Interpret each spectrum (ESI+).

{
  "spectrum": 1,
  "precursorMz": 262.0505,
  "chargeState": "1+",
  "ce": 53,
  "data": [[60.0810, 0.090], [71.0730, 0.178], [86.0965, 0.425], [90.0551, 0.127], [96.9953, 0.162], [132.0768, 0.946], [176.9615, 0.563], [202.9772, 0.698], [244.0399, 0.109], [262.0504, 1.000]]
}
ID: Mass differences fit H2O to 244.0399, C3H9N to 202.9772. By mass alone: 90.0551 C3H8NO2+, 60.0810 C3H10N+. No confident formula. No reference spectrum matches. RT 874 s.

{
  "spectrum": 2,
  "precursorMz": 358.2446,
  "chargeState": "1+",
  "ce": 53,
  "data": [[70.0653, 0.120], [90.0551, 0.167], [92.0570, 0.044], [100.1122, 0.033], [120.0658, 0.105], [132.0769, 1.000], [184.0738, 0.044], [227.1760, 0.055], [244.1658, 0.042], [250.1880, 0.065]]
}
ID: By mass alone: 120.0658 C4H10NO3+, 90.0551 C3H8NO2+, 70.0653 C4H8N+. No confident formula. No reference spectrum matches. RT 875 s.

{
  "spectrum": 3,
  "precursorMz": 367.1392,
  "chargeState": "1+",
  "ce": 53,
  "data": [[60.0809, 0.064, "C3H10N+"], [71.0730, 0.119], [86.0965, 0.217, "C5H12N+"], [98.9843, 0.229, "H4O4P+"], [104.1071, 0.483, "C5H14NO+"], [124.9999, 0.105, "C2H6O4P+"], [184.0733, 1.000, "C5H15NO4P+"], [185.0771, 0.054], [212.0951, 0.022], [367.1391, 0.124, "precursor"]]
}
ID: Ion formula probably C10H29N2O8P2+. RT 875 s.

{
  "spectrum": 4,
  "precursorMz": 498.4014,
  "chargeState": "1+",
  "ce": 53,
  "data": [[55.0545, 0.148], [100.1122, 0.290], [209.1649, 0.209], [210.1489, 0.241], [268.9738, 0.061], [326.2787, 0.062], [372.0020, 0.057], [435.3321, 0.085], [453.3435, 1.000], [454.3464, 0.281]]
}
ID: Mass differences fit C2H7N to 453.3435. By mass alone: 100.1122 C6H14N+, 55.0545 C4H7+. No confident formula. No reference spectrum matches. RT 876 s.

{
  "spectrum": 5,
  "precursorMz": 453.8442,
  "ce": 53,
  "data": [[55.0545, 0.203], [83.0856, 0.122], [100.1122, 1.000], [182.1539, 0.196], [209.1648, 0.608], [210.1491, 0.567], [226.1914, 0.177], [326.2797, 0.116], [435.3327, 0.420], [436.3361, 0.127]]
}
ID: By mass alone: 100.1122 C6H14N+, 83.0856 C6H11+, 55.0545 C4H7+. No confident formula. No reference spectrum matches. The spectrum may be mixed. RT 876 s.

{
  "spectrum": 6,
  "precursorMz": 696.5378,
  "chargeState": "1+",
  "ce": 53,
  "data": [[55.0544, 0.157, "C4H7+"], [100.1122, 0.333, "C6H14N+"], [182.1539, 0.047, "C11H20NO+"], [209.1648, 0.253, "C12H21N2O+"], [210.1488, 0.337, "C12H20NO2+"], [226.1910, 0.048, "C12H24N3O+"], [326.2795, 0.059], [661.5023, 0.049, "C36H65N6O5+ (H2O + NH3 lost)"], [679.5104, 1.000, "C36H67N6O6+ (NH3 lost)"], [680.5135, 0.379]]
}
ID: [M+NH4]+ of C36H66N6O6; a weak lead is O=C1CCCCC(=O)NCCCCCCNC(=O)CCCCC(=O)NCCCCCCNC(=O)CCCCC(=O)NCCCCCCN1 or something close to it. RT 876 s.
Structure candidates for C36H66N6O6 [M+NH4]+, most likely first: O=C1CCCCC(=O)NCCCCCCNC(=O)CCCCC(=O)NCCCCCCNC(=O)CCCCC(=O)NCCCCCCN1, p=0.36 | something else, p=0.64

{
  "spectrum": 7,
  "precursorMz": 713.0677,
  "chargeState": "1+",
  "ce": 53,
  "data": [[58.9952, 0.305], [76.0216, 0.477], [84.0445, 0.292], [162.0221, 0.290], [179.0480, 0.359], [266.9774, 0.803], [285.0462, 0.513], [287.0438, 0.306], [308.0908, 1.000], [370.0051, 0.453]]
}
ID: By mass alone: 84.0445 C4H6NO+. No confident formula. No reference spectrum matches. RT 877 s.

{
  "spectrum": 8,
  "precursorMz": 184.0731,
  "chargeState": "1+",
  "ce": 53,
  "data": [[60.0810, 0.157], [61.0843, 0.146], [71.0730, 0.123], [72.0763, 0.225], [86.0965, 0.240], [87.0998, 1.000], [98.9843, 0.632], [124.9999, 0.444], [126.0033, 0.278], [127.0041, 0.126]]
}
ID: Ion formula C5H15NO4P+; adduct and structure open. Much of the strong signal is not assigned to this ion. RT 878 s.

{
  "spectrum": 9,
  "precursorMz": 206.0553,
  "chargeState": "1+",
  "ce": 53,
  "data": [[56.0496, 0.030], [71.0731, 0.088], [86.0965, 0.298, "C5H12N+"], [88.0392, 0.029], [92.0571, 0.028], [146.9818, 1.000, "C2H5NaO4P+ (C3H9N lost)"], [184.0736, 0.035], [188.0086, 0.087], [188.0714, 0.032], [206.0554, 0.532, "precursor"]]
}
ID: [M+Na]+ of C5H14NO4P, probably Phosphocholine, C[N+](C)(C)CCOP(=O)([O-])O. RT 879 s.
Structure candidates for C5H14NO4P [M+Na]+, most likely first: Phosphocholine, C[N+](C)(C)CCOP(=O)([O-])O, p=0.86 | something else, p=0.14

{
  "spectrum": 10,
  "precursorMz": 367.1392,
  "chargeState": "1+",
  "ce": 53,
  "data": [[60.0810, 0.065, "C3H10N+"], [71.0730, 0.109], [86.0965, 0.196, "C5H12N+"], [98.9843, 0.196, "H4O4P+"], [104.1071, 0.473, "C5H14NO+"], [105.1105, 0.030], [124.9999, 0.104, "C2H6O4P+"], [184.0734, 1.000, "C5H15NO4P+"], [185.0770, 0.072], [367.1391, 0.105, "precursor"]]
}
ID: Ion formula probably C10H29N2O8P2+. RT 879 s.

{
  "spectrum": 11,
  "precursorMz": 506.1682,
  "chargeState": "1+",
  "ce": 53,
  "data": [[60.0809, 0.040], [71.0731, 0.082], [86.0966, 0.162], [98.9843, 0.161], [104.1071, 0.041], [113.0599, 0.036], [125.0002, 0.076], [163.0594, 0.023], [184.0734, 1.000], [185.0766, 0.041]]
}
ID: By mass alone: 86.0966 C5H12N+. Formula candidates: C23H29N3O8P+ (89% of fragment height). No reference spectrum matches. RT 880 s.

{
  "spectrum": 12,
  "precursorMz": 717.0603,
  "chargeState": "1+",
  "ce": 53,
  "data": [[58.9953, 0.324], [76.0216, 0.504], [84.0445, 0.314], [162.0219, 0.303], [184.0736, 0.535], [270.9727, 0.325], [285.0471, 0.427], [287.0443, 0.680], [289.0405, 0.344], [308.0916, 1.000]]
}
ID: By mass alone: 84.0445 C4H6NO+. No confident formula. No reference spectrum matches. RT 881 s.

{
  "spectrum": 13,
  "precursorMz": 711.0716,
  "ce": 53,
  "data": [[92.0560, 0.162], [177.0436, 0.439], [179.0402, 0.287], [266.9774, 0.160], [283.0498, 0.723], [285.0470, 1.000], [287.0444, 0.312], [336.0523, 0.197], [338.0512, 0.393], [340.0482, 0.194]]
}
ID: No confident formula. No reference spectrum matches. RT 881 s.

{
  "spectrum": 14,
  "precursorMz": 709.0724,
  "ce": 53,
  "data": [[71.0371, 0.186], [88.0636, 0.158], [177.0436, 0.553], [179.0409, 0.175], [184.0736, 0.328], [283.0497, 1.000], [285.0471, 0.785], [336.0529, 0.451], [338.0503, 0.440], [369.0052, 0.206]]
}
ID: No confident formula. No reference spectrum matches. RT 881 s.

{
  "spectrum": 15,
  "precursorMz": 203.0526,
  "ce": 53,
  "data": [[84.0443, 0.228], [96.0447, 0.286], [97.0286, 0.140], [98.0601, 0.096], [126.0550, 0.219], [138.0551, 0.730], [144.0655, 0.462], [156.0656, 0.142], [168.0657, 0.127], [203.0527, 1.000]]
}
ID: Ion formula probably C6H12NaO6+. This spectrum alone may not be enough to confirm it. Much of the strong signal is not assigned to this ion. RT 883 s.

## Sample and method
Acquired on: Thermo Q Exactive Orbitrap
Sample metadata: method: MS/MS positive mode; run type: pooled QC; material: Cultured cells; chromatography: HILIC; SeQuant ZIC-pHILIC (150 x 4.2 mm, 5 um)
Title: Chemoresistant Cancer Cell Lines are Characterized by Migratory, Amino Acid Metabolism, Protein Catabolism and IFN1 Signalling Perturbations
